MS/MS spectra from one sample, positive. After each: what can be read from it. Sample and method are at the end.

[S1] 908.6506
strong (>30%): 264.2682 [C18H34N+]
medium (5-30%): 265.2722 252.2674 630.6251 109.1011 [C8H13+] 618.6196 [C41H80NO2+] 649.6251 135.1163 [C10H15+]
weak (<5%): 648.6362 282.2788 [C18H36NO+] 438.6734
Interpretation: Tentatively CCCCCCCCCCCCCC=CC(O)C(COC1OC(CO)C(O)C(O)C1OS(=O)(=O)O)NC(=O)C(O)CCCCCCCCCCCCCCCCCCCCCC or a related isomer (C48H93NO12S, [M+H]+). Likely class: Sphingolipids. Estimated probability 0.52. tR 12.7 min.

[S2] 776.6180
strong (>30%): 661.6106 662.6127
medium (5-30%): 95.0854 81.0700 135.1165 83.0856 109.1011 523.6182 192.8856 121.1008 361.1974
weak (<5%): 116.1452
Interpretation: Ion formula C43H87NO8P+; adduct and structure open. tR 3.3 min.

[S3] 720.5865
strong (>30%): 184.0734 [C5H15NO4P+]
medium (5-30%): 89.0599 86.0965 [C5H12N+] 605.5524 [C39H73O4+ (CH10NO3P lost)] 606.5524 185.0761 124.9997 [C2H6O4P+] 87.0440 [C4H7O2+]
weak (<5%): 133.0858
Interpretation: Likely the lipid PC O-32:0 (C40H82NO7P, [M+H]+). Estimated probability 0.87. tR 12.7 min.

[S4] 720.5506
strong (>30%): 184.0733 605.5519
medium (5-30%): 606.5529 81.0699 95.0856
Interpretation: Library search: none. No confident formula. Fragments with one fitting formula: 95.0856 C7H11+, 81.0699 C6H9+. tR 12.8 min.

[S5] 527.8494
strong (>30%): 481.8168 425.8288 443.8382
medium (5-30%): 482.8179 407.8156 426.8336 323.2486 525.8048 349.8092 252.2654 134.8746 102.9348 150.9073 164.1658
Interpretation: Reads as inorganic or metal-containing ion. Estimated probability 0.65. tR 0.7 min.

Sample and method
Source: Homo sapiens
Mass spectrometer: Q Exactive
Clinical group: cystic fibrosis
Treatment: tobramycin
Method: HILIC positive DDA Q Exactive
Material: sputum
Extract: methanol, then water/methanol 4:1
Aspergillus reads: absent
Title: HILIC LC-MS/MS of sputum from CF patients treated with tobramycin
Tags: Cystic fibrosis, HILIC, Sputum
Accession: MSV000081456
